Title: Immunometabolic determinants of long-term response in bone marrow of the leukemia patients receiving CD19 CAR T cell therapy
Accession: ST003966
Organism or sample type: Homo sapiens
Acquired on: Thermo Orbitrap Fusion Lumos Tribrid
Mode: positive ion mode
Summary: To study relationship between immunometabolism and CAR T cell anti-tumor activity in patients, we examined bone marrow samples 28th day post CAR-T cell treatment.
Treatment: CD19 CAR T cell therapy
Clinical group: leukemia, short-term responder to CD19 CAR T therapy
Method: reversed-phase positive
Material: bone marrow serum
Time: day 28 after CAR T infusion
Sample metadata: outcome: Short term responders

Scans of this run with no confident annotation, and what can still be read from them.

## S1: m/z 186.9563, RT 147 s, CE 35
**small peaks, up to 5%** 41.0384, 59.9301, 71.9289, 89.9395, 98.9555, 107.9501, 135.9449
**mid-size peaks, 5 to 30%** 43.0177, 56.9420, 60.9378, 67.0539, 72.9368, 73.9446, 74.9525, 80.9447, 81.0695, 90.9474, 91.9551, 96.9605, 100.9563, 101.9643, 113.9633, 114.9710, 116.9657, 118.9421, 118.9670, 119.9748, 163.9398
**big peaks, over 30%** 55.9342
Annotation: Reads as inorganic or metal-containing ion. (p = 0.80)

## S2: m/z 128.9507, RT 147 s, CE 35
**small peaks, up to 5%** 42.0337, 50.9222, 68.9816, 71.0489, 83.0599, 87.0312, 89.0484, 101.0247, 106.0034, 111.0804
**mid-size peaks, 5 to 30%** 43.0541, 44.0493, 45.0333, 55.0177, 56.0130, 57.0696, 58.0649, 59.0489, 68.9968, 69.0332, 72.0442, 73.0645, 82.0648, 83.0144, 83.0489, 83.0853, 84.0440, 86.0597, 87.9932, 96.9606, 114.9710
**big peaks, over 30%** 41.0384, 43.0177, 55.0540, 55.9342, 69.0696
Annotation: Best ion formula, uncertain: C2H3Cl2O2+. This spectrum alone may not be enough to confirm it. Some main peaks are unassigned, so the spectrum may be mixed.

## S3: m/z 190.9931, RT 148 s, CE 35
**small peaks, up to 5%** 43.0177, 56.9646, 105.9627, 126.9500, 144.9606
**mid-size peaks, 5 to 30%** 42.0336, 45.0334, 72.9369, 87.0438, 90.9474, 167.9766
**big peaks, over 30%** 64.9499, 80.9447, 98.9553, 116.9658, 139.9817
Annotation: Reads as inorganic or metal-containing ion. (p = 0.80)

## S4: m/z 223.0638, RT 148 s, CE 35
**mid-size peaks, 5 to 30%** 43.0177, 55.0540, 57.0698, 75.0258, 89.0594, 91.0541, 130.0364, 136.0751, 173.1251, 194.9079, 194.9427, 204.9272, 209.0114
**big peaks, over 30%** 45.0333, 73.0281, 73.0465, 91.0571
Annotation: Small ions: 136.0751 C8H10NO+, 91.0541 C7H7+, 89.0594 C4H9O2+, 73.0281 C3H5O2+, 57.0698 C4H9+, 55.0540 C4H7+, 45.0333 C2H5O+, 43.0177 C2H3O+. Commonly read as 91.0541 (benzyl or tropylium), 89.0594 (polyethylene glycol unit), though other structures fit.

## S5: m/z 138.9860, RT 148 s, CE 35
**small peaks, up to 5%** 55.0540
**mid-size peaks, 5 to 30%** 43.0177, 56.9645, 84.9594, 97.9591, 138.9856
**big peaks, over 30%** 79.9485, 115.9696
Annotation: Reads as inorganic or metal-containing ion. (p = 0.80)

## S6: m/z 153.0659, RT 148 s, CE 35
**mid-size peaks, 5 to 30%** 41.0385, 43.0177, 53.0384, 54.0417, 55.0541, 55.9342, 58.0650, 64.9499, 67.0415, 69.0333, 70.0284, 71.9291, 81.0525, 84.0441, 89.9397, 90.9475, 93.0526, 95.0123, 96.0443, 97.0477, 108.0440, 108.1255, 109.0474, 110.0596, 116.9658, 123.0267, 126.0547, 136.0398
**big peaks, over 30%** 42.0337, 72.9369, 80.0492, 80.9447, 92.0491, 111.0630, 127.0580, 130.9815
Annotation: Likely formula C7H8N2O2 ([M+H]+, ion C7H9N2O2+). Some main peaks are unassigned, so the spectrum may be mixed.

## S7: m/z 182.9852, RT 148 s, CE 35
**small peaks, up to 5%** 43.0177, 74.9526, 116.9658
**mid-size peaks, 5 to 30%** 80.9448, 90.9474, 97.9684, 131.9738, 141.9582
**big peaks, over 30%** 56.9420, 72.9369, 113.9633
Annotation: Reads as inorganic or metal-containing ion. This scan alone may not settle the call. (p = 0.78)

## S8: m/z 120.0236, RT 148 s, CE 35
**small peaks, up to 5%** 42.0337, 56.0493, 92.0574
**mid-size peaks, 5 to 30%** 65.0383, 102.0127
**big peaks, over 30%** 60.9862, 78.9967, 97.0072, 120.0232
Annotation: Precursor loses H2O to 102.0127.

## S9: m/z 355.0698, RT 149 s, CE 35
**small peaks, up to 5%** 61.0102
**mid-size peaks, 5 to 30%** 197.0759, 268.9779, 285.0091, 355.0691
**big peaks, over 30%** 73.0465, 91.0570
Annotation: Reads as siloxane background ion. (p = 0.95)

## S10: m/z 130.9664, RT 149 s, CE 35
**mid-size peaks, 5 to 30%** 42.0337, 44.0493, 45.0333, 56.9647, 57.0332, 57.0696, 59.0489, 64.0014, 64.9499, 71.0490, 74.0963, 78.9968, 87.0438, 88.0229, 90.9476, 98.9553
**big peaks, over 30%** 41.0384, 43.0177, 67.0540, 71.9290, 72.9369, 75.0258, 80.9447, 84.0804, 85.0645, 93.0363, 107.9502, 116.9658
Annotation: Precursor loses C2H2O3 to 56.9647.

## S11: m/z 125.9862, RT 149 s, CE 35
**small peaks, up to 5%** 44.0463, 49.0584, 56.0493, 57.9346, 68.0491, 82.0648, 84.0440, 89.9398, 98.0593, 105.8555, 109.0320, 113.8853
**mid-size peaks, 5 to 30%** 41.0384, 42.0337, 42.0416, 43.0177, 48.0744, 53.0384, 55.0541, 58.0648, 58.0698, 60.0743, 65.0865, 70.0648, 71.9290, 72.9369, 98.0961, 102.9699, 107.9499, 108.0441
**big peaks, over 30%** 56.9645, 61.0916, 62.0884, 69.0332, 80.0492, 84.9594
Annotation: Reads as calcium adduct ion (CaC3H4NO2+). (p = 0.60) The spectrum may be mixed.

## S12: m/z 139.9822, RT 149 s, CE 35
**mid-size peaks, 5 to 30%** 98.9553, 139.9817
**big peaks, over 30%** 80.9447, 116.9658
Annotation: Reads as inorganic or metal-containing ion. (p = 0.80)

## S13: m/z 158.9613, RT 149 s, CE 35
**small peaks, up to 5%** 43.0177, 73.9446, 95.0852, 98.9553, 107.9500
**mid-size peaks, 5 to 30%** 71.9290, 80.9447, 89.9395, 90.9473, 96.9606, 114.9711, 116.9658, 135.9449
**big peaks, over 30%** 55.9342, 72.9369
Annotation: Reads as inorganic or metal-containing ion. (p = 0.80)

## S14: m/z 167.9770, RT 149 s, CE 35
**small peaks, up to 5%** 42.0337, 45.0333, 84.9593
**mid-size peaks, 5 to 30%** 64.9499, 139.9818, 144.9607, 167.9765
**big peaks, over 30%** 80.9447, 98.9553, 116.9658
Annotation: Reads as inorganic or metal-containing ion. (p = 0.80)

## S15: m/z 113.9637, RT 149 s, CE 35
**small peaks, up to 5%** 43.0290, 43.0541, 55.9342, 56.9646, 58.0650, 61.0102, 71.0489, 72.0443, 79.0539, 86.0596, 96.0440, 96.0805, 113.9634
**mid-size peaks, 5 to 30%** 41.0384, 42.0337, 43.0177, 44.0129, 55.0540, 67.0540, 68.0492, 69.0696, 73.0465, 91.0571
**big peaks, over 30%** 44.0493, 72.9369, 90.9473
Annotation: Unassigned.
